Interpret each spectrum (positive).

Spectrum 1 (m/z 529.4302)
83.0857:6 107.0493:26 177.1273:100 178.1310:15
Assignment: Low-mass fragments fit 107.0493 C7H7O+, 83.0857 C6H11+. Observed at 17.7 min.

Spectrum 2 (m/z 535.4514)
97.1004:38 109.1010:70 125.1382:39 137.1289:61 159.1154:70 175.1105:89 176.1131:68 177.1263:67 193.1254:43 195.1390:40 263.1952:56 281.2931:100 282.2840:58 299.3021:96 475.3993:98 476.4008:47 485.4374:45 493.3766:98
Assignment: Low-mass fragments fit 109.1010 C8H13+, 97.1004 C7H13+. Observed at 17.2 min.

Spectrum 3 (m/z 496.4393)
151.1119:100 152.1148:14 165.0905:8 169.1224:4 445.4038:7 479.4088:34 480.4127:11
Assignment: Tentative composition C30H58NO4+. (p = 0.51). Observed at 17.9 min.
Peak formulas, by exact mass: 151.1119: C10H15O+; 165.0905: C10H13O2+; 169.1224: C10H17O2+; 479.4088: C30H55O4+ loss of NH3

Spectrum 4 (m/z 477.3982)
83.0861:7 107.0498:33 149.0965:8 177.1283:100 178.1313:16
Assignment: Tentative composition C30H53O4+. (p = 0.61). Observed at 17.3 min.
Peak formulas, by exact mass: 83.0861: C6H11+; 107.0498: C7H7O+; 149.0965: C10H13O+; 177.1283: C12H17O+

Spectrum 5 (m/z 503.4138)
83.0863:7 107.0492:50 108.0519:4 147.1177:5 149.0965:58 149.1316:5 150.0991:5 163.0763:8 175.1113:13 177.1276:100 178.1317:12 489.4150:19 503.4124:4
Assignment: Tentative composition C32H55O4+. (p = 0.64). Observed at 17.5 min.
Peak formulas, by exact mass: 83.0863: C6H11+; 107.0492: C7H7O+; 149.0965: C10H13O+; 163.0763: C10H11O2+; 175.1113: C12H15O+; 177.1276: C12H17O+; 503.4124: precursor

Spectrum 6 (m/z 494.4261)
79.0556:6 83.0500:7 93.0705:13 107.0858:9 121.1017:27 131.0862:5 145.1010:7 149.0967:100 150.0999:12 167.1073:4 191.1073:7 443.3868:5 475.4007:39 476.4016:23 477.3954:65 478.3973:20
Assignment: Tentative formulas, best first: C30H56NO4+ (score 0.47, explains 71%). Losses from the precursor: NH3 to 477.3954. Low-mass fragments fit 149.0967 C10H13O+, 145.1010 C11H13+, 107.0858 C8H11+, 93.0705 C7H9+. Observed at 17.1 min.

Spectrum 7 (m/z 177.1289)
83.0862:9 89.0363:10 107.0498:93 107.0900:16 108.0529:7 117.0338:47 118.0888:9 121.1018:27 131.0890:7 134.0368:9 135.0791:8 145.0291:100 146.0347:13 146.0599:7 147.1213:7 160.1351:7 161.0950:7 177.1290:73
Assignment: Low-mass fragments fit 107.0498 C7H7O+, 83.0862 C6H11+. Observed at 17.2 min.

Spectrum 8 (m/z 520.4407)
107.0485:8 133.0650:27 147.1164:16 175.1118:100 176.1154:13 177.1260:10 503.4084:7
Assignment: Likely formula C32H54O4 ([M+NH4]+, ion C32H58NO4+). (p = 0.81). Observed at 17.7 min.
Peak formulas, by exact mass: 107.0485: C7H7O+; 133.0650: C9H9O+; 175.1118: C12H15O+; 503.4084: C32H55O4+ loss of NH3

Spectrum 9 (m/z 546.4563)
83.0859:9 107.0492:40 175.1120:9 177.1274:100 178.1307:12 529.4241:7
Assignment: Tentative formulas, best first: C34H60NO4+ (score 0.83, explains 65%). Assuming C34H60NO4+: assigned ions: 529.4241 C34H57O4+, 177.1274 C12H17O+, 175.1120 C12H15O+, 107.0492 C7H7O+, 83.0859 C6H11+. Observed at 17.8 min.

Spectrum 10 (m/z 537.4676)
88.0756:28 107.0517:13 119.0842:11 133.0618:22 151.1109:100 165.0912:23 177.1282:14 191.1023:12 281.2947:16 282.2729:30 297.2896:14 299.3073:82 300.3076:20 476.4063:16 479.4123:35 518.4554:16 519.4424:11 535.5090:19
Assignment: Low-mass fragments fit 88.0756 C4H10NO+. Observed at 17.9 min.

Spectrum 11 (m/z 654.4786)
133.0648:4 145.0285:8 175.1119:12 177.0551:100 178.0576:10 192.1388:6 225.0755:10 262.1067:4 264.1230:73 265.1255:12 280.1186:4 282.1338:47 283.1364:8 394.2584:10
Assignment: Tentative composition C40H64NO6+. A better scan would help confirm this. (p = 0.71). Observed at 17.5 min.
Peak formulas, by exact mass: 133.0648: C9H9O+; 145.0285: C9H5O2+; 175.1119: C12H15O+; 177.0551: C10H9O3+; 192.1388: C12H18NO+; 225.0755: C11H13O5+; 262.1067: C14H16NO4+; 264.1230: C14H18NO4+; 280.1186: C14H18NO5+; 282.1338: C14H20NO5+; 394.2584: C22H36NO5+

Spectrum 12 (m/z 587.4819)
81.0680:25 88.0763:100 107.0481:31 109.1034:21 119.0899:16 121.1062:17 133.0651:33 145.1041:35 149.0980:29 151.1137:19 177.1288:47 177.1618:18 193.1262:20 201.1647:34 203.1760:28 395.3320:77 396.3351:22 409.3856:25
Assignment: Low-mass fragments fit 88.0763 C4H10NO+. Observed at 17.7 min.

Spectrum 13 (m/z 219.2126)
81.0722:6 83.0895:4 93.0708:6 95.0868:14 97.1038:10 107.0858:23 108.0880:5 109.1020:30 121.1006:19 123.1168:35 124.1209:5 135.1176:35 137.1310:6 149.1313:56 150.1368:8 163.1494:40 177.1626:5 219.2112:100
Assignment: Tentative composition C16H27+. A better scan would help confirm this. (p = 0.90). Observed at 17.1 min.
Peak formulas, by exact mass: 93.0708: C7H9+; 107.0858: C8H11+; 109.1020: C8H13+; 219.2112: precursor

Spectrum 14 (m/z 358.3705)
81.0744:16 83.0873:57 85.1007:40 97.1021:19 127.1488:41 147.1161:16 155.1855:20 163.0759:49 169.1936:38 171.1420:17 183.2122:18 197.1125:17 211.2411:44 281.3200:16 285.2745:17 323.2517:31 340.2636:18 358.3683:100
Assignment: Tentative composition C22H48NO2+. Observed at 17.7 min.

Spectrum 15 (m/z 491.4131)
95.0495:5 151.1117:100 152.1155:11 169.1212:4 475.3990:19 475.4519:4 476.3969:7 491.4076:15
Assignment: Tentative composition C31H55O4+. Another ion of the same compound would help confirm this. (p = 0.54). Observed at 17.6 min.
Peak formulas, by exact mass: 95.0495: C6H7O+; 151.1117: C10H15O+; 491.4076: precursor

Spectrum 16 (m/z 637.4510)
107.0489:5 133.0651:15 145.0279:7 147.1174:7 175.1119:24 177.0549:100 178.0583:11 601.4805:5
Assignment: Tentative composition C40H61O6+. (p = 0.71). Observed at 17.5 min.
Peak formulas, by exact mass: 107.0489: C7H7O+; 133.0651: C9H9O+; 145.0279: C9H5O2+; 175.1119: C12H15O+; 177.0549: C10H9O3+

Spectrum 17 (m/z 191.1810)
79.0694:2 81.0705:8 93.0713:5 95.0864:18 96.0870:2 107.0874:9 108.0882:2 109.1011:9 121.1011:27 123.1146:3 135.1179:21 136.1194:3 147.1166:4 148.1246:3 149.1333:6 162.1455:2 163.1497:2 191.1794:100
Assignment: Composition C14H23+; not identified further. A better scan would help confirm this. (p = 0.98). Observed at 17.3 min.
Peak formulas, by exact mass: 81.0705: C6H9+; 95.0864: C7H11+ loss of C7H12; 109.1011: C8H13+ loss of C6H10; 191.1794: precursor

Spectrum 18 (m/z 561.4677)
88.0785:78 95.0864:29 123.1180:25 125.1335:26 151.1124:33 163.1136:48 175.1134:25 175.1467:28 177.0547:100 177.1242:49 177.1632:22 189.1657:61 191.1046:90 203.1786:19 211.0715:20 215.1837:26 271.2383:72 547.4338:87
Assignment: Low-mass fragments fit 151.1124 C10H15O+. Observed at 17.6 min.

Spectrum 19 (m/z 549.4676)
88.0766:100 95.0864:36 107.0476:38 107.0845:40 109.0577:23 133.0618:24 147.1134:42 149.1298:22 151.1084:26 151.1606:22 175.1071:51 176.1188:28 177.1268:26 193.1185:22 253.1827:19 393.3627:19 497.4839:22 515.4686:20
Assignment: Unassigned. Observed at 17.6 min.

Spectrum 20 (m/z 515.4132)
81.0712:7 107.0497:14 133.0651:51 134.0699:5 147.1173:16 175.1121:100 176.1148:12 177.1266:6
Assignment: Low-mass fragments fit 107.0497 C7H7O+. Observed at 17.3 min.

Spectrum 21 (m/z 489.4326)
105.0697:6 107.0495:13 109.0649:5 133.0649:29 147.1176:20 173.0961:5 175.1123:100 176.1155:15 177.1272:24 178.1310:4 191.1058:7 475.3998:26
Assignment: Tentative composition C32H57O3+. (p = 0.65). Observed at 17.2 min.
Peak formulas, by exact mass: 105.0697: C8H9+; 107.0495: C7H7O+; 109.0649: C7H9O+; 133.0649: C9H9O+; 173.0961: C12H13O+; 175.1123: C12H15O+; 177.1272: C12H17O+; 191.1058: C12H15O2+

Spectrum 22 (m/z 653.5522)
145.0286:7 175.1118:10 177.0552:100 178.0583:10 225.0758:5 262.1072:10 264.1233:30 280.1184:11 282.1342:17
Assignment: Tentative composition C38H73N2O6+. Another ion of the same compound would help confirm this. (p = 0.64). Observed at 17.5 min.
Peak formulas, by exact mass: 145.0286: C9H5O2+; 175.1118: C12H15O+; 177.0552: C10H9O3+; 225.0758: C11H13O5+; 262.1072: C14H16NO4+; 264.1233: C14H18NO4+; 280.1184: C14H18NO5+; 282.1342: C14H20NO5+

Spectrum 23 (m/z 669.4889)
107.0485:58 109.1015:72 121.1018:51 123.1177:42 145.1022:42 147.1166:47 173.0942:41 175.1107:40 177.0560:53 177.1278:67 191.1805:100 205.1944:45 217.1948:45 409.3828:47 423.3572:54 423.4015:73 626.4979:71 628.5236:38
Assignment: Low-mass fragments fit 109.1015 C8H13+. Observed at 17.0 min.

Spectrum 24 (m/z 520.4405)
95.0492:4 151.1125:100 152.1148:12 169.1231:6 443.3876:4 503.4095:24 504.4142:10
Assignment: Tentative composition C32H58NO4+. (p = 0.67). Observed at 17.2 min.
Peak formulas, by exact mass: 95.0492: C6H7O+; 151.1125: C10H15O+; 169.1231: C10H17O2+; 443.3876: C30H51O2+ loss of C2H7NO2; 503.4095: C32H55O4+ loss of NH3

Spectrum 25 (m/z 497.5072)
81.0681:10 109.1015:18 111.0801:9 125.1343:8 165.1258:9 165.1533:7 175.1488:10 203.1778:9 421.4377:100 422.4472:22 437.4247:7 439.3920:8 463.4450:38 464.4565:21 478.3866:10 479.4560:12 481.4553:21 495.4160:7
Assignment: Low-mass fragments fit 109.1015 C8H13+. Observed at 17.7 min.

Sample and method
Species: Euphorbia hyssopifolia
Instrument: Maxis II q-TOF
Preparation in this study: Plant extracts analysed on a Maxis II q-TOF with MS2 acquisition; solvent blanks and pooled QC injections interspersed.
Material: stem
Data set: Various plant parts
Keywords: Euphorbia, LC-MS
MassIVE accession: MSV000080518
